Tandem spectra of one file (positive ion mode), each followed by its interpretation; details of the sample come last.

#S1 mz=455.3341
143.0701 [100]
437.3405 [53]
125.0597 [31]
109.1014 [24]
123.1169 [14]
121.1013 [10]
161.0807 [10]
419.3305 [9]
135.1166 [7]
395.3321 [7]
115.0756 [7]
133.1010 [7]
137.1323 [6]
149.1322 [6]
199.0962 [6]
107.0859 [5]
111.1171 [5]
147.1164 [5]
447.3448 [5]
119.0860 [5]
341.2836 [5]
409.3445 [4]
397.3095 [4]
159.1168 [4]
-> Small ions: 161.0807 C7H13O4+, 149.1322 C11H17+, 147.1164 C11H15+, 143.0701 C7H11O3+, 137.1323 C10H17+, 135.1166 C10H15+, 133.1010 C10H13+, 125.0597 C7H9O2+, 123.1169 C9H15+, 115.0756 C6H11O2+, 111.1171 C8H15+, 109.1014 C8H13+, 107.0859 C8H11+. Retention time: 6.9 min.

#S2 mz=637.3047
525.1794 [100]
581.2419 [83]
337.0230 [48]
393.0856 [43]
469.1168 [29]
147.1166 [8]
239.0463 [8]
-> Small ions: 147.1166 C11H15+. Retention time: 6.8 min.

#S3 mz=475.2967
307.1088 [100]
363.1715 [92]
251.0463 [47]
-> Not annotated. Retention time: 6.9 min.

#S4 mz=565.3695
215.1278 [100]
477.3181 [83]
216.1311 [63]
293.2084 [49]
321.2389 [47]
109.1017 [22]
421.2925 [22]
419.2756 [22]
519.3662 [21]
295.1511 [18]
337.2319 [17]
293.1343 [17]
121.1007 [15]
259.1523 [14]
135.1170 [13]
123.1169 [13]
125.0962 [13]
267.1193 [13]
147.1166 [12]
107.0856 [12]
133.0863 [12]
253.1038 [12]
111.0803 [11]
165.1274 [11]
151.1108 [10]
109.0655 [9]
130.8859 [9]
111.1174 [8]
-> Small ions: 165.1274 C11H17O+, 147.1166 C11H15+, 135.1170 C10H15+, 133.0863 C6H13O3+, 125.0962 C8H13O+, 123.1169 C9H15+, 111.0803 C7H11O+, 109.1017 C8H13+, 107.0856 C8H11+. Retention time: 6.8 min.

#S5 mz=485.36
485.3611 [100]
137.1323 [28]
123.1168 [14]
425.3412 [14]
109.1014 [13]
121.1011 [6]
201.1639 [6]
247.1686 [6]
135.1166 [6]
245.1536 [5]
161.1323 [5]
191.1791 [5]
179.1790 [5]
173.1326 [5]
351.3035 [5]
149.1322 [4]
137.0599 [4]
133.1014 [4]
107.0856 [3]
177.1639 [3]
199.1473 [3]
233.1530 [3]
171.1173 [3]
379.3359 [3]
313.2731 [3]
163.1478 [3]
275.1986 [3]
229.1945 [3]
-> Small ions: 173.1326 C13H17+, 171.1173 C13H15+, 163.1478 C12H19+, 161.1323 C12H17+, 149.1322 C11H17+, 137.1323 C10H17+, 137.0599 C8H9O2+, 135.1166 C10H15+, 133.1014 C10H13+, 123.1168 C9H15+, 109.1014 C8H13+, 107.0856 C8H11+. Retention time: 6.9 min.

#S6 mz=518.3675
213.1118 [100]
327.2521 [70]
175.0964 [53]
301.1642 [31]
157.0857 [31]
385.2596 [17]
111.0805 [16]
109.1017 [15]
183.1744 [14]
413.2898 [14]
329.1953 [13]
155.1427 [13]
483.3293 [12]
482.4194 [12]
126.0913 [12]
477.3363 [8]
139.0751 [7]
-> Small ions: 157.0857 C8H13O3+, 155.1427 C10H19O+, 126.0913 C7H12NO+, 111.0805 C7H11O+, 109.1017 C8H13+. Retention time: 6.8 min.

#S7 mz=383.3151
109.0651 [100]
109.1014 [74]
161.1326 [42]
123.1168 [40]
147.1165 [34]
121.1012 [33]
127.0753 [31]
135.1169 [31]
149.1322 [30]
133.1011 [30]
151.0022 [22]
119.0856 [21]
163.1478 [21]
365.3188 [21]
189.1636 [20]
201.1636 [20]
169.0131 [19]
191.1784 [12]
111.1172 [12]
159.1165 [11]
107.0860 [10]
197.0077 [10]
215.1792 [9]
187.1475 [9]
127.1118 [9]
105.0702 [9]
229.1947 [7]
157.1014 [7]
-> Small ions: 163.1478 C12H19+, 161.1326 C12H17+, 159.1165 C12H15+, 157.1014 C12H13+, 149.1322 C11H17+, 147.1165 C11H15+, 135.1169 C10H15+, 133.1011 C10H13+, 127.1118 C8H15O+, 127.0753 C7H11O2+, 123.1168 C9H15+, 119.0856 C9H11+, 111.1172 C8H15+, 109.1014 C8H13+, 109.0651 C7H9O+, 107.0860 C8H11+, 105.0702 C8H9+. Retention time: 6.8 min.

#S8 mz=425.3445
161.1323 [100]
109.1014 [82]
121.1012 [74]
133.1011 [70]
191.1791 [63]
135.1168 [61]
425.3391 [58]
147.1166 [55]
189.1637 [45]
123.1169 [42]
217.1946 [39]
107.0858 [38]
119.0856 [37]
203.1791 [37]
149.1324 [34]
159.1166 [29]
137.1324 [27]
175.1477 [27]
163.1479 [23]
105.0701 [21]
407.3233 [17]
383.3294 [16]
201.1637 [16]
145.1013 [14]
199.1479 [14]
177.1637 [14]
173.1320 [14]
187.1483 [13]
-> Small ions: 173.1320 C13H17+, 163.1479 C12H19+, 161.1323 C12H17+, 159.1166 C12H15+, 149.1324 C11H17+, 147.1166 C11H15+, 145.1013 C11H13+, 137.1324 C10H17+, 135.1168 C10H15+, 133.1011 C10H13+, 123.1169 C9H15+, 119.0856 C9H11+, 109.1014 C8H13+, 107.0858 C8H11+, 105.0701 C8H9+. Retention time: 6.9 min.

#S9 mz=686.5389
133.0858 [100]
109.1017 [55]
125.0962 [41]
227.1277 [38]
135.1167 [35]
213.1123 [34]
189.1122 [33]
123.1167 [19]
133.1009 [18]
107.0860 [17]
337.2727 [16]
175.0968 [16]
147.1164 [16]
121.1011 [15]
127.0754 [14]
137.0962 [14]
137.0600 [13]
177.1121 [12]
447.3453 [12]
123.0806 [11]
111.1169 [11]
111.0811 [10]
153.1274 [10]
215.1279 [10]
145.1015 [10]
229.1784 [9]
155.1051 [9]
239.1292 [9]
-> Small ions: 153.1274 C10H17O+, 147.1164 C11H15+, 145.1015 C11H13+, 137.0962 C9H13O+, 137.0600 C8H9O2+, 135.1167 C10H15+, 133.1009 C10H13+, 133.0858 C6H13O3+, 127.0754 C7H11O2+, 125.0962 C8H13O+, 123.1167 C9H15+, 123.0806 C8H11O+, 111.1169 C8H15+, 107.0860 C8H11+. Retention time: 6.9 min.

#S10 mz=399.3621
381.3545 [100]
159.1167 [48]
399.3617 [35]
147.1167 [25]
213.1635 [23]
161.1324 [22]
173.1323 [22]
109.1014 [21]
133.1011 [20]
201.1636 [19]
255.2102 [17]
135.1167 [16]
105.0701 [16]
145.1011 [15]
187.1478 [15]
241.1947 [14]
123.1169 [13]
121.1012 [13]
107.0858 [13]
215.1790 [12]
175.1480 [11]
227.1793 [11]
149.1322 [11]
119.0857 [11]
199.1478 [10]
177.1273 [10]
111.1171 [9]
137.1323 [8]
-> Small ions: 173.1323 C13H17+, 161.1324 C12H17+, 159.1167 C12H15+, 149.1322 C11H17+, 147.1167 C11H15+, 145.1011 C11H13+, 137.1323 C10H17+, 135.1167 C10H15+, 133.1011 C10H13+, 123.1169 C9H15+, 119.0857 C9H11+, 111.1171 C8H15+, 109.1014 C8H13+, 107.0858 C8H11+, 105.0701 C8H9+. Retention time: 6.8 min.

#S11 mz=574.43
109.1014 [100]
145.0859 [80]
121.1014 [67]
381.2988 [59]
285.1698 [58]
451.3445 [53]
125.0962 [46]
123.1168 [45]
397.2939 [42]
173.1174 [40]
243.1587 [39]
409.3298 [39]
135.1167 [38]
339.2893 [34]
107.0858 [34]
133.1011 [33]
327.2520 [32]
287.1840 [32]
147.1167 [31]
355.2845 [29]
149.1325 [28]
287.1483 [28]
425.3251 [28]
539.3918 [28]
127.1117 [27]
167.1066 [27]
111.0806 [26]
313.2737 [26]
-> Small ions: 173.1174 C9H17O3+, 149.1325 C11H17+, 147.1167 C11H15+, 145.0859 C7H13O3+, 135.1167 C10H15+, 133.1011 C10H13+, 127.1117 C8H15O+, 125.0962 C8H13O+, 123.1168 C9H15+, 111.0806 C7H11O+, 109.1014 C8H13+, 107.0858 C8H11+. Retention time: 6.9 min.

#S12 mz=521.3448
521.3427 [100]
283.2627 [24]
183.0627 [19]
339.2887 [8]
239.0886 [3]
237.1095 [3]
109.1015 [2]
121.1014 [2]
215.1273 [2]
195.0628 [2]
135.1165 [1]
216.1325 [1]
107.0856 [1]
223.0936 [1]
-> Small ions: 135.1165 C10H15+, 109.1015 C8H13+. Retention time: 6.9 min.

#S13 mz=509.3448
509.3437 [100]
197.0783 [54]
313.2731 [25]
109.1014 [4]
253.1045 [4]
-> Small ions: 109.1014 C8H13+. Retention time: 6.9 min.

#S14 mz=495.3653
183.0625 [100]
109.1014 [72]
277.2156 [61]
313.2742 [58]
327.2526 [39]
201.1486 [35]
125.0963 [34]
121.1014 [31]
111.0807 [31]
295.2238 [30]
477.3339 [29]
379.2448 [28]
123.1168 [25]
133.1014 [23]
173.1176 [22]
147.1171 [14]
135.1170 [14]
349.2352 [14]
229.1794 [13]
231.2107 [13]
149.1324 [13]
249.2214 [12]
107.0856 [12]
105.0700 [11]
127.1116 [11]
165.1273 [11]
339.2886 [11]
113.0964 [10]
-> Small ions: 173.1176 C9H17O3+, 165.1273 C11H17O+, 149.1324 C11H17+, 147.1171 C11H15+, 135.1170 C10H15+, 133.1014 C10H13+, 127.1116 C8H15O+, 125.0963 C8H13O+, 123.1168 C9H15+, 113.0964 C7H13O+, 111.0807 C7H11O+, 109.1014 C8H13+, 107.0856 C8H11+, 105.0700 C8H9+. Retention time: 6.8 min.

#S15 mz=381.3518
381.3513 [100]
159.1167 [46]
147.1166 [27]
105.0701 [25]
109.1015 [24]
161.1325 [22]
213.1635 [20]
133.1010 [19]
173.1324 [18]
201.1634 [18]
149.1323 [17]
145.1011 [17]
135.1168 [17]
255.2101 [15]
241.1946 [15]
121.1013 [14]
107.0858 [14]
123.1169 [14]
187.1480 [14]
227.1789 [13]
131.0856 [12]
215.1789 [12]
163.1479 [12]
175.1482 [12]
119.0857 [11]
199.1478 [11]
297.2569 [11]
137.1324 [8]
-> Small ions: 173.1324 C13H17+, 163.1479 C12H19+, 161.1325 C12H17+, 159.1167 C12H15+, 149.1323 C11H17+, 147.1166 C11H15+, 145.1011 C11H13+, 137.1324 C10H17+, 135.1168 C10H15+, 133.1010 C10H13+, 131.0856 C10H11+, 123.1169 C9H15+, 119.0857 C9H11+, 109.1015 C8H13+, 107.0858 C8H11+, 105.0701 C8H9+. Retention time: 6.9 min.

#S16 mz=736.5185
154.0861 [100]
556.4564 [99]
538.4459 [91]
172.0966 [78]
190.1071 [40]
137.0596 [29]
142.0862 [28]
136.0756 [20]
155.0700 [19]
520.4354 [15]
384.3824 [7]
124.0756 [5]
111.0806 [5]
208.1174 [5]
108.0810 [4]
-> Small ions: 172.0966 C8H14NO3+, 155.0700 C8H11O3+, 154.0861 C8H12NO2+, 142.0862 C7H12NO2+, 136.0756 C8H10NO+, 124.0756 C7H10NO+. Retention time: 6.8 min.

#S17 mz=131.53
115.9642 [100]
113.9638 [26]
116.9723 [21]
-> Likely inorganic or metal-containing ion. Retention time: 6.9 min.

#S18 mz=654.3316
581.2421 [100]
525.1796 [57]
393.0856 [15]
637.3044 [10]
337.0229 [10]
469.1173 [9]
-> Unassigned. Retention time: 6.8 min.

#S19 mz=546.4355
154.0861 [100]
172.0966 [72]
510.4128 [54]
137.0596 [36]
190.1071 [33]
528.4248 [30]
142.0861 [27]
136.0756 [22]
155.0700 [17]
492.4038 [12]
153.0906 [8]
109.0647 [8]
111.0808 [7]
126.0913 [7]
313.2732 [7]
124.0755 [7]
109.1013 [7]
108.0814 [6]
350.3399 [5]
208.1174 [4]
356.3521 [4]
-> Small ions: 172.0966 C8H14NO3+, 155.0700 C8H11O3+, 154.0861 C8H12NO2+, 142.0861 C7H12NO2+, 136.0756 C8H10NO+, 126.0913 C7H12NO+, 124.0755 C7H10NO+, 111.0808 C7H11O+, 109.1013 C8H13+, 109.0647 C7H9O+. Retention time: 6.8 min.

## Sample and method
Listed for the study as a whole: Homo sapiens, Felis catus
Acquired on: qExactive
Run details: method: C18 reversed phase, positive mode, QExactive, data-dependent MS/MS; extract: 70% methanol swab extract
Project: Fermentation Festival Samples GNPS
